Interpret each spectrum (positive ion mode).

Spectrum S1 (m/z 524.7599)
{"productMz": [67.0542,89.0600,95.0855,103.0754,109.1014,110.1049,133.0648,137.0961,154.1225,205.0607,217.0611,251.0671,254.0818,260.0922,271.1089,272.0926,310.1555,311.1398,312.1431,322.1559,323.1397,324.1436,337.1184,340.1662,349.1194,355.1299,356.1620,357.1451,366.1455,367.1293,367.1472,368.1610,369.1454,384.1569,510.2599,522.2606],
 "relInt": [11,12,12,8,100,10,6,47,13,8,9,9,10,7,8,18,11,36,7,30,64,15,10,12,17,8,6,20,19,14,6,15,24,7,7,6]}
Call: By mass alone: 137.0961 C9H13O+, 109.1014 C8H13+, 103.0754 C5H11O2+, 95.0855 C7H11+, 89.0600 C4H9O2+, 67.0542 C5H7+. No confident formula. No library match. Elutes at 1334 s.

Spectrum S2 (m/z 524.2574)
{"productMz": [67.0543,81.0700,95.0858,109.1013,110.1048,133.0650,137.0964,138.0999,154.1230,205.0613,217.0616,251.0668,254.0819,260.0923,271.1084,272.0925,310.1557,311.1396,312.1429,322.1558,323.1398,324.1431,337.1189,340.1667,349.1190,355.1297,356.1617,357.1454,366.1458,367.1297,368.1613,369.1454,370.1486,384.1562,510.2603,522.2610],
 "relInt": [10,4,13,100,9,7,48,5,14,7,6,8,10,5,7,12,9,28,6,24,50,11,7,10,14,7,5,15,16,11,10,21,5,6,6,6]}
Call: By mass alone: 154.1230 C9H16NO+, 137.0964 C9H13O+, 109.1013 C8H13+, 95.0858 C7H11+, 67.0543 C5H7+. No confident formula. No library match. Elutes at 1338 s.

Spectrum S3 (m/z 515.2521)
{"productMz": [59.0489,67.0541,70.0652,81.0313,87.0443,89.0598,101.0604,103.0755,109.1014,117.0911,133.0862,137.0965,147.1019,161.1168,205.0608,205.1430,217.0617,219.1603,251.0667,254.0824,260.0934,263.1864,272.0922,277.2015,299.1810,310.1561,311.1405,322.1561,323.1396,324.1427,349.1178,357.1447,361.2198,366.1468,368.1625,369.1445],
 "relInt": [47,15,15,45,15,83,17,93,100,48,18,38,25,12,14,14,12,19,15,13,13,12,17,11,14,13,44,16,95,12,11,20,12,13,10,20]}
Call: By mass alone: 147.1019 C7H15O3+, 137.0965 C9H13O+, 133.0862 C6H13O3+, 117.0911 C6H13O2+, 109.1014 C8H13+, 103.0755 C5H11O2+, 101.0604 C5H9O2+, 89.0598 C4H9O2+, 87.0443 C4H7O2+, 70.0652 C4H8N+, 67.0541 C5H7+, 59.0489 C3H7O+. Possible markers: 133.0862 (polyethylene glycol unit), 89.0598 (polyethylene glycol unit), 70.0652 (proline immonium). No confident formula. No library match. Elutes at 1341 s.

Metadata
Organism: Streptomyces
Mass spectrometer: maXis
Preparation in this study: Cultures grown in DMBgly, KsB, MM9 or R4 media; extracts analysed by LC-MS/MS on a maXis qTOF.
Strain: SW4
Medium: R4
Dataset: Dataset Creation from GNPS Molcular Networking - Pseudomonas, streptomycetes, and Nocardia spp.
Keywords: paired omics, Pseudomonas, Nocardia, Streptomycetes
